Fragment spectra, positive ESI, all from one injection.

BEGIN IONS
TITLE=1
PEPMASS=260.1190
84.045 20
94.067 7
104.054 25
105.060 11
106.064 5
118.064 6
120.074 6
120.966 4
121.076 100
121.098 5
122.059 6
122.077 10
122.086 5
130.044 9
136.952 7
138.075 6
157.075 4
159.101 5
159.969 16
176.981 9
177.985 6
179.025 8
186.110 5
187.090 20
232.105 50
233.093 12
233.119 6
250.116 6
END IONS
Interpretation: Low-mass fragments fit 94.067 C6H8N+, 84.045 C4H6NO+. Formula: undetermined. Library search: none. Retention 345 s.

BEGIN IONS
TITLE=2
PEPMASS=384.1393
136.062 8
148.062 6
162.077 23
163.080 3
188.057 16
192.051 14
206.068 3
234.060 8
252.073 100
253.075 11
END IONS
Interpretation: Formula candidates: C20H22N3O3S+ 0.29. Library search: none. Retention 346 s.

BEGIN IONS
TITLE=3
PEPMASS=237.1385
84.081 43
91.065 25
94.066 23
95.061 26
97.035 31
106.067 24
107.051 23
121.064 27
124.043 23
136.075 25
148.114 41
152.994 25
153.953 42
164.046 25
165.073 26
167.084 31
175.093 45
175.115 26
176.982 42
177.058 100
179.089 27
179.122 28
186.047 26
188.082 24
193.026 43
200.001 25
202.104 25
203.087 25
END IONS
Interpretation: Low-mass fragments fit 94.066 C6H8N+, 84.081 C5H10N+. Formula: undetermined. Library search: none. Retention 356 s.

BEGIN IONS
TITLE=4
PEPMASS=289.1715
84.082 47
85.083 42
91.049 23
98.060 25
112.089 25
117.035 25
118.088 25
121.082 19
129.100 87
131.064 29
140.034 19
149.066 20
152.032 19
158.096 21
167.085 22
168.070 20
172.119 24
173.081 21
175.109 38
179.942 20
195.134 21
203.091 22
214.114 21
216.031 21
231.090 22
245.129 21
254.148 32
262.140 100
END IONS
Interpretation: Low-mass fragments fit 118.088 C5H12NO2+, 84.082 C5H10N+. Formula: undetermined. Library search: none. Retention 362 s.

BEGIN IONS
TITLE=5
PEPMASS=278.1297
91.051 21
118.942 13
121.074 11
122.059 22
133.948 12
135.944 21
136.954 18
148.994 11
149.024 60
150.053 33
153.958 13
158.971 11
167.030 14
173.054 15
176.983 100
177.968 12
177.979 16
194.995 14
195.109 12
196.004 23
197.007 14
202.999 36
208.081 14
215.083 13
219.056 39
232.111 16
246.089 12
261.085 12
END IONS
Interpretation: Losses from the precursor: C3H9N to 219.056. Formula: undetermined. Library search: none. Retention 373 s.

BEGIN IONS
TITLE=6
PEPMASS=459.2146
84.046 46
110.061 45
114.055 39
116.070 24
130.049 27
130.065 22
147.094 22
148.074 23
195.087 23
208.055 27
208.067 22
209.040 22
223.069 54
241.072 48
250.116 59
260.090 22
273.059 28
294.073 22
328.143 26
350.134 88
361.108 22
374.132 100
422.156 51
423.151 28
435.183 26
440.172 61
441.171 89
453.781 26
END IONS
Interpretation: Low-mass fragments fit 116.070 C5H10NO2+, 84.046 C4H6NO+. Formula: undetermined. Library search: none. Retention 376 s.

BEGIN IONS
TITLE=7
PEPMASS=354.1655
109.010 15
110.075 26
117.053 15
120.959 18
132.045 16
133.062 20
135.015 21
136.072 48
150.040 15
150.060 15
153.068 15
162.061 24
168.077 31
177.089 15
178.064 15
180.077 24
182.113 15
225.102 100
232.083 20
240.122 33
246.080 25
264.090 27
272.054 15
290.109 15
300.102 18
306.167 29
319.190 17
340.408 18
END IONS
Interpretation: Low-mass fragments fit 117.053 C5H9O3+. Formula: undetermined. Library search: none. Retention 380 s.

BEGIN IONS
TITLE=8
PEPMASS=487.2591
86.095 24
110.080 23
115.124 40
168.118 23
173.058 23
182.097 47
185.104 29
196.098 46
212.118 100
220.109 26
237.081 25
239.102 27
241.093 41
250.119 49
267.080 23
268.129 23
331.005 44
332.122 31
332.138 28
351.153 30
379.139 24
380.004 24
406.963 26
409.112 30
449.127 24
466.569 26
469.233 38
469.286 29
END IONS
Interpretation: Low-mass fragments fit 115.124 C6H15N2+, 86.095 C5H12N+. Formula: undetermined. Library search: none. Retention 387 s.

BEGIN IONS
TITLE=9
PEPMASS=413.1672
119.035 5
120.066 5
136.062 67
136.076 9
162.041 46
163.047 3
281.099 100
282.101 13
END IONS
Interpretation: Formula candidates: C21H25N4O3S+ 0.21. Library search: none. Retention 389 s.

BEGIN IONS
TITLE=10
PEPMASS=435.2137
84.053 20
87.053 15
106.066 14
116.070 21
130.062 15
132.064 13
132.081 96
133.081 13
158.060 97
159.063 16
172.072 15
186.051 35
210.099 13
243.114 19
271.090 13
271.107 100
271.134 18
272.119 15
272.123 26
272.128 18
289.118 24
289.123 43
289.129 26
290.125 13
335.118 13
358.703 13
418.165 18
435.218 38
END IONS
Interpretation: Low-mass fragments fit 132.064 C5H10NO3+, 116.070 C5H10NO2+. Formula: undetermined. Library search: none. Retention 400 s.

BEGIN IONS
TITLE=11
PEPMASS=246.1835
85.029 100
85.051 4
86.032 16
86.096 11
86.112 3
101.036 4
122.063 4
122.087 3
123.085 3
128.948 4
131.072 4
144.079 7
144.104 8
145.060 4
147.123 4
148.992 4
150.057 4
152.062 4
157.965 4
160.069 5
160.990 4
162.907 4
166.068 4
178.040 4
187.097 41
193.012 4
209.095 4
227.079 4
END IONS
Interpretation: Low-mass fragments fit 86.096 C5H12N+, 85.029 C4H5O2+. Formula candidates: C11H24N3O3+ 0.15. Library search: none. Retention 403 s.

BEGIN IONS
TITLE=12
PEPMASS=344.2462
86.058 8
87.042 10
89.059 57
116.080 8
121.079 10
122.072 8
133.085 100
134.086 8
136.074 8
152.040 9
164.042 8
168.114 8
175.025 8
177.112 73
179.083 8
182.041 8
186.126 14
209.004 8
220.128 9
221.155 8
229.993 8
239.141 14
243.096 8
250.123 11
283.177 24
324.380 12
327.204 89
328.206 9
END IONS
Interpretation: Low-mass fragments fit 89.059 C4H9O2+. Formula: undetermined. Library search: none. Retention 414 s.

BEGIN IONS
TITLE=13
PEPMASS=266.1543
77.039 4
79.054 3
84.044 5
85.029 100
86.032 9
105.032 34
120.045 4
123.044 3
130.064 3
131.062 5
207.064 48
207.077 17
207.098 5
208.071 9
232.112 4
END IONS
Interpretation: Losses from the precursor: C3H9N to 207.077. Formula: undetermined. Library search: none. Retention 419 s.

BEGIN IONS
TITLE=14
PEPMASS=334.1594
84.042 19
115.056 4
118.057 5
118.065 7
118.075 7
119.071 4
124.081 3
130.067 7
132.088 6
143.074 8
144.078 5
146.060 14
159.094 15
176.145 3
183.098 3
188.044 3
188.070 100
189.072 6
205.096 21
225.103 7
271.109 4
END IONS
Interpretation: Best ion formula, uncertain: C17H21FN3O3+. Retention 427 s.
Assigned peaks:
- 115.056 = C6H8FO+
- 205.096 = C11H13N2O2+
- 271.109 = C15H15N2O3+ (loss of C2H6FN)
Possible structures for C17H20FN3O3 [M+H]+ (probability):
- NC1(C(=O)NC(Cc2c[nH]c3ccccc23)C(=O)O)CCCC1F (in silico) (0.11)
- not listed (0.89)

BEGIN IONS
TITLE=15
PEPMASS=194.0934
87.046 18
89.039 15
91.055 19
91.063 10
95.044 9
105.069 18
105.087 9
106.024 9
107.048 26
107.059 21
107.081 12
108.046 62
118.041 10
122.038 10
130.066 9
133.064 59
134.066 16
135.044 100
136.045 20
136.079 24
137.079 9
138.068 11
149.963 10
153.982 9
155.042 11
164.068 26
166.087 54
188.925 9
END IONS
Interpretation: Formula candidates: C9H12N3O2+ 0.51. Under C9H12N3O2+: peaks explained: 135.044 C8H7O2+, 118.041 C6H4N3+, 108.046 C6H6NO+, 107.059 C6H7N2+, 105.069 C8H9+, 91.055 C7H7+, 89.039 C7H5+, 87.046 C4H7O2+. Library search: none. Retention 431 s.

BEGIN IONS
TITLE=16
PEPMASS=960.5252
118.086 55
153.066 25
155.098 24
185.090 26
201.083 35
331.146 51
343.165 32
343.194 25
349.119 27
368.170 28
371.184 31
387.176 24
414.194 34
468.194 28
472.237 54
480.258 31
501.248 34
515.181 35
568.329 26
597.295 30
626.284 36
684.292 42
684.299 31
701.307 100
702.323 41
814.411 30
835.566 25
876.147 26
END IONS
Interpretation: Best ion formula, uncertain: C47H78NO19+. Retention 440 s.
Assigned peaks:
- 118.086 = C5H12NO2+
- 331.146 = C26H19+
- 349.119 = C25H17O2+
- 368.170 = C18H26NO7+
- 568.329 = C26H50NO12+
- 684.292 = C32H46NO15+
- 701.307 = C33H49O16+
- 702.323 = C29H52NO18+
- 814.411 = C36H64NO19+

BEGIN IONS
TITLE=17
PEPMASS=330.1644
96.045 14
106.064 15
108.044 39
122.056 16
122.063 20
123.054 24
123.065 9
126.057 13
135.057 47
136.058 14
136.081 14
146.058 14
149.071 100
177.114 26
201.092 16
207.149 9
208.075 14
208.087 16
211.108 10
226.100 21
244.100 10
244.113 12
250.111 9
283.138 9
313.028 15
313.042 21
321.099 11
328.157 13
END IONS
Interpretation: Low-mass fragments fit 126.057 C6H8NO2+. Formula: undetermined. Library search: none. Retention 447 s.

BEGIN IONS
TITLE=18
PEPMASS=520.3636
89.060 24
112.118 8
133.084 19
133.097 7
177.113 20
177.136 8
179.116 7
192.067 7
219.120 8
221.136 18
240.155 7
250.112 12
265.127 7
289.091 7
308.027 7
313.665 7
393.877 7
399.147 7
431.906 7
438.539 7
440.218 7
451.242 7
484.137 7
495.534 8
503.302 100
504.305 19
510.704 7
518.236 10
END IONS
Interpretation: Low-mass fragments fit 89.060 C4H9O2+. Formula: undetermined. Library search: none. Retention 467 s.

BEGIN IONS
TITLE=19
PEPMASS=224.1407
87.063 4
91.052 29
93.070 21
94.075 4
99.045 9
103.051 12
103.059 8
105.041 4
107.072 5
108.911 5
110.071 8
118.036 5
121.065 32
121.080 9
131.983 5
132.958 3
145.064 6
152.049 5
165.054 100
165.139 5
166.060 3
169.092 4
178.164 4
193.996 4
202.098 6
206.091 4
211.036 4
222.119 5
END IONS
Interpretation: Formula candidates: C11H18N3O2+ 0.36. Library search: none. Retention 468 s.
